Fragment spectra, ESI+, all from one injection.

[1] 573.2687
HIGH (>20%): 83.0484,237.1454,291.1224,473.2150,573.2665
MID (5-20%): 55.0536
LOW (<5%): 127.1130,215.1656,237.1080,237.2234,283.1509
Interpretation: Likely Neohelmanthicin B, CC=C(C)C(=O)OC(c1cc(OC)c2c(c1)OCO2)C(C)OC(=O)C(C)(O)C(C)OC(=O)CCCCCCC (C29H42O10, [M+Na]+). (p = 0.71). Retention time: 277 s.
Ranked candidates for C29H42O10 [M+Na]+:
- Neohelmanthicin B, CC=C(C)C(=O)OC(c1cc(OC)c2c(c1)OCO2)C(C)OC(=O)C(C)(O)C(C)OC(=O)CCCCCCC: 71%
- other: 29%
Peak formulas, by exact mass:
- 55.0536 C4H7+
- 83.0484 C5H7O+ (piece *C(=O)C(C)=CC)
- 237.1454 C12H22NaO3+
- 283.1509 C13H24NaO5+
- 291.1224 C16H19O5+ (piece *C(C)C(OC(=O)C(C)=CC)c1cc(OC)c2c(c1)OCO2)
- 573.2665 precursor

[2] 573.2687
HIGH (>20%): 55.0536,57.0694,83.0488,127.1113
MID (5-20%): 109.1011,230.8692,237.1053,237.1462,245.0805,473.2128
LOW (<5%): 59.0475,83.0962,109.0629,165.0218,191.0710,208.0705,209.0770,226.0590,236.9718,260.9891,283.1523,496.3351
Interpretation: Likely Neohelmanthicin B, CC=C(C)C(=O)OC(c1cc(OC)c2c(c1)OCO2)C(C)OC(=O)C(C)(O)C(C)OC(=O)CCCCCCC (C29H42O10, [M+Na]+). (p = 0.75). Retention time: 277 s.
Ranked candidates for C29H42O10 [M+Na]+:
- Neohelmanthicin B, CC=C(C)C(=O)OC(c1cc(OC)c2c(c1)OCO2)C(C)OC(=O)C(C)(O)C(C)OC(=O)CCCCCCC: 75%
- other: 25%
Peak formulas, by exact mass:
- 55.0536 C4H7+
- 57.0694 C4H9+
- 83.0488 C5H7O+ (piece *C(=O)C(C)=CC)
- 109.1011 C8H13+
- 127.1113 C8H15O+ (piece *C(=O)CCCCCCC)
- 191.0710 C11H11O3+
- 237.1462 C12H22NaO3+
- 245.0805 C14H13O4+
- 473.2128 C24H34NaO8+

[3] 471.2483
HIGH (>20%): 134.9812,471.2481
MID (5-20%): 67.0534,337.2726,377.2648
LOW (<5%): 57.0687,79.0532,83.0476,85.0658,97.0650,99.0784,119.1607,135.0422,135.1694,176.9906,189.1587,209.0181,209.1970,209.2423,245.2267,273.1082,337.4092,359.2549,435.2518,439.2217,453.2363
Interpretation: [M+Na]+ of C22H41O7P; a weak lead is CCCCCC=CCC=CCCCCCCCC(=O)OCC(O)COP(=O)(O)OC or something close to it. (p = 0.52). Retention time: 277 s.
Ranked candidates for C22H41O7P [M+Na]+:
- CCCCCC=CCC=CCCCCCCCC(=O)OCC(O)COP(=O)(O)OC: 34%
- CCCCCC=CCC=CCCCCCCCC(=O)OC(CO)COP(=O)(O)OC (in silico): 6%
- other: 60%
Peak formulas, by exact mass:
- 67.0534 C5H7+
- 79.0532 C6H7+
- 134.9812 CH5NaO4P+
- 209.0181 C4H11NaO6P+
- 245.2267 C18H29+
- 273.1082 C9H22O7P+
- 359.2549 C21H36NaO3+
- 377.2648 C21H38NaO4+
- 439.2217 C21H37NaO6P+
- 453.2363 C22H39NaO6P+
- 471.2481 precursor

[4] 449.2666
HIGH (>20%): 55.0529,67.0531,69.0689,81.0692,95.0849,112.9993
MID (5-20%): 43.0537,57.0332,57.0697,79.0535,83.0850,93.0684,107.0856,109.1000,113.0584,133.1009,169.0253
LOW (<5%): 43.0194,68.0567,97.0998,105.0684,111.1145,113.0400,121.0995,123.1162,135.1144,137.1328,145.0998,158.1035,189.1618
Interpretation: [M+H]+ of C22H41O7P; a weak lead is CCCCCC=CCC=CCCCCCCCC(=O)OCC(O)COP(=O)(O)OC or something close to it. (p = 0.52). Retention time: 279 s.
Ranked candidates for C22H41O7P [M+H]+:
- CCCCCC=CCC=CCCCCCCCC(=O)OCC(O)COP(=O)(O)OC: 46%
- other: 54%
Peak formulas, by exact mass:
- 43.0537 C3H7+
- 57.0332 C3H5O+
- 57.0697 C4H9+
- 69.0689 C5H9+
- 79.0535 C6H7+
- 81.0692 C6H9+
- 83.0850 C6H11+
- 95.0849 C7H11+
- 107.0856 C8H11+
- 109.1000 C8H13+
- 112.9993 CH6O4P+
- 133.1009 C10H13+
- 169.0253 C4H10O5P+

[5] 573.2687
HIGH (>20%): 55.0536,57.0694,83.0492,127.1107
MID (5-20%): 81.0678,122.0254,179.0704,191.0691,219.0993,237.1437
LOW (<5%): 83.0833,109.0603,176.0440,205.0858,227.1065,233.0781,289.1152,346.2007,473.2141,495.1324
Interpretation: Likely Neohelmanthicin B, CC=C(C)C(=O)OC(c1cc(OC)c2c(c1)OCO2)C(C)OC(=O)C(C)(O)C(C)OC(=O)CCCCCCC (C29H42O10, [M+Na]+). (p = 0.75). Retention time: 279 s.
Ranked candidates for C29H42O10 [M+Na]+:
- Neohelmanthicin B, CC=C(C)C(=O)OC(c1cc(OC)c2c(c1)OCO2)C(C)OC(=O)C(C)(O)C(C)OC(=O)CCCCCCC: 75%
- other: 25%
Peak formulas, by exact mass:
- 55.0536 C4H7+
- 57.0694 C4H9+
- 83.0492 C5H7O+ (piece *C(=O)C(C)=CC)
- 127.1107 C8H15O+ (piece *C(=O)CCCCCCC)
- 179.0704 C10H11O3+
- 191.0691 C11H11O3+
- 219.0993 C11H16NaO3+

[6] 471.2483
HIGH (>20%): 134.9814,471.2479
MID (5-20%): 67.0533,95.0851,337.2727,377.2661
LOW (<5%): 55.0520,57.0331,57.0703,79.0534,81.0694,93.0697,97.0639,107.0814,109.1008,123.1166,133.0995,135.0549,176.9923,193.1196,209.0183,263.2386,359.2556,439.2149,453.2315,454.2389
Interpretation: [M+Na]+ of C22H41O7P; a weak lead is CCCCCC=CCC=CCCCCCCCC(=O)OCC(O)COP(=O)(O)OC or something close to it. (p = 0.52). Retention time: 279 s.
Ranked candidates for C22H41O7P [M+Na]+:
- CCCCCC=CCC=CCCCCCCCC(=O)OCC(O)COP(=O)(O)OC: 34%
- CCCCCC=CCC=CCCCCCCCC(=O)OC(CO)COP(=O)(O)OC (in silico): 6%
- other: 60%
Peak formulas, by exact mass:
- 57.0331 C3H5O+
- 57.0703 C4H9+
- 67.0533 C5H7+
- 79.0534 C6H7+
- 81.0694 C6H9+
- 93.0697 C7H9+
- 95.0851 C7H11+
- 109.1008 C8H13+
- 123.1166 C9H15+
- 134.9814 CH5NaO4P+
- 176.9923 C3H7NaO5P+
- 337.2727 C21H37O3+
- 359.2556 C21H36NaO3+
- 377.2661 C21H38NaO4+
- 471.2479 precursor

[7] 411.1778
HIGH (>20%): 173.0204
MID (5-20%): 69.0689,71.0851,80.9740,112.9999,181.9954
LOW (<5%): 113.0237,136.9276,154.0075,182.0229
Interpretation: Ion formula probably C22H28NaO6+. This scan alone may not settle the call. (p = 0.79). Retention time: 281 s.
Peak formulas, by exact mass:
- 69.0689 C5H9+
- 71.0851 C5H11+
- 173.0204 C8H6NaO3+

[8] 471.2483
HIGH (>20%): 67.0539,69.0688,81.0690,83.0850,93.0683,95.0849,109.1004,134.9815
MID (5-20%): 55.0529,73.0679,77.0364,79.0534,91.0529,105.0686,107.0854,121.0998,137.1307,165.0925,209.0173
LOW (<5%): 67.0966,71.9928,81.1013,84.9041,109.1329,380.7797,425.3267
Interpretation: [M+Na]+ of C22H41O7P; a weak lead is CCCCCC=CCC=CCCCCCCCC(=O)OCC(O)COP(=O)(O)OC or something close to it. (p = 0.51). Retention time: 281 s.
Ranked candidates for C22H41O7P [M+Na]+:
- CCCCCC=CCC=CCCCCCCCC(=O)OCC(O)COP(=O)(O)OC: 29%
- CCCCCC=CCC=CCCCCCCCC(=O)OC(CO)COP(=O)(O)OC (in silico): 4%
- other: 67%
Peak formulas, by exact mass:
- 67.0539 C5H7+
- 69.0688 C5H9+
- 79.0534 C6H7+
- 81.0690 C6H9+
- 83.0850 C6H11+
- 95.0849 C7H11+
- 107.0854 C8H11+
- 109.1004 C8H13+
- 134.9815 CH5NaO4P+
- 209.0173 C4H11NaO6P+

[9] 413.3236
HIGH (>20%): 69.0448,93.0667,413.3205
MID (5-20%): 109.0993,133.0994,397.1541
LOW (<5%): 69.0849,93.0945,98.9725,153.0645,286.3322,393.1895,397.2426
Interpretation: Ion formula probably C22H46NaO5+. This scan alone may not settle the call. Retention time: 282 s.

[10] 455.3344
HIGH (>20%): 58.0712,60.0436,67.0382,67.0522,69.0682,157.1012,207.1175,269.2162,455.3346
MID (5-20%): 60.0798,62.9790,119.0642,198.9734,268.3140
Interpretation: Small ions: 157.1012 C12H13+, 60.0798 C3H10N+, 60.0436 C2H6NO+. No confident formula. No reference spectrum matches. Retention time: 283 s.

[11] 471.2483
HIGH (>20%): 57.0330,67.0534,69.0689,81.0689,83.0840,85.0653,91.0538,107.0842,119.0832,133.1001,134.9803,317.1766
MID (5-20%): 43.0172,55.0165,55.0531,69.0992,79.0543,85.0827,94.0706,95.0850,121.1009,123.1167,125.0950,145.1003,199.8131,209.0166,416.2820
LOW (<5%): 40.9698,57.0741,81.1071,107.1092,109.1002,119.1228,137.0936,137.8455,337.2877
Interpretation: Likely formula C22H41O7P ([M+Na]+, ion C22H41NaO7P+). (p = 0.74). Retention time: 284 s.
Ranked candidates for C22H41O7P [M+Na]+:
- CCCCCC=CCC=CCCCCCCCC(=O)OCC(O)COP(=O)(O)OC: 30%
- CCCCCC=CCC=CCCCCCCCC(=O)OC(CO)COP(=O)(O)OC (in silico): 3%
- other: 67%
Peak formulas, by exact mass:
- 43.0172 C2H3O+
- 55.0531 C4H7+
- 57.0330 C3H5O+
- 67.0534 C5H7+
- 69.0689 C5H9+
- 79.0543 C6H7+
- 81.0689 C6H9+
- 85.0653 C5H9O+
- 91.0538 C7H7+
- 95.0850 C7H11+
- 109.1002 C8H13+
- 121.1009 C9H13+
- 123.1167 C9H15+
- 125.0950 C8H13O+
- 133.1001 C10H13+
- 137.0936 C7H14NaO+
- 145.1003 C11H13+

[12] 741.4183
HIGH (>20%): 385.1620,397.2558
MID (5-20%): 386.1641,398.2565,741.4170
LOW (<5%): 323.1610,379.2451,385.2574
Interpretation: Ion formula probably C40H62NaO11+. (p = 0.68). Retention time: 284 s.
Peak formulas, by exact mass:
- 323.1610 C19H24NaO3+
- 741.4170 precursor

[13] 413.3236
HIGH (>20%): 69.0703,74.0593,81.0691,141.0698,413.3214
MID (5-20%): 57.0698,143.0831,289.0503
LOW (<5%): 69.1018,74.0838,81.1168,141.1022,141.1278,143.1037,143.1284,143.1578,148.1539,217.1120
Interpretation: Ion formula probably C22H46NaO5+. This scan alone may not settle the call. Retention time: 285 s.

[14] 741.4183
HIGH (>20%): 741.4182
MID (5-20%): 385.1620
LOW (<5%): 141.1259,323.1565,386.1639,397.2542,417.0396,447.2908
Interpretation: Ion formula probably C40H62NaO11+. (p = 0.68). Retention time: 286 s.
Peak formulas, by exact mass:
- 397.2542 C20H38NaO6+
- 417.0396 C17H14NaO11+
- 741.4182 precursor

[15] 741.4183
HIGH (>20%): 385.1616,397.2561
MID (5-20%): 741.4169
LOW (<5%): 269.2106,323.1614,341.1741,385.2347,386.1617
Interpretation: Ion formula probably C40H62NaO11+. (p = 0.68). Retention time: 286 s.
Peak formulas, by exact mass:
- 323.1614 C19H24NaO3+
- 741.4169 precursor

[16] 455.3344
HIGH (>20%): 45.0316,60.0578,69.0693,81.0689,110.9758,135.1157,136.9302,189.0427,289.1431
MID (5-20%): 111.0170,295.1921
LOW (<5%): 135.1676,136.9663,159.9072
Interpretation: Small ions: 135.1157 C10H15+, 81.0689 C6H9+, 69.0693 C5H9+. No confident formula. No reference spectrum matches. Retention time: 287 s.

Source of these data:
Sample origin: Thapsia garganica
Preparation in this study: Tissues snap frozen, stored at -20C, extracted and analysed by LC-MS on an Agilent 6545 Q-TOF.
Study: Thapsia Chemical Defense
MassIVE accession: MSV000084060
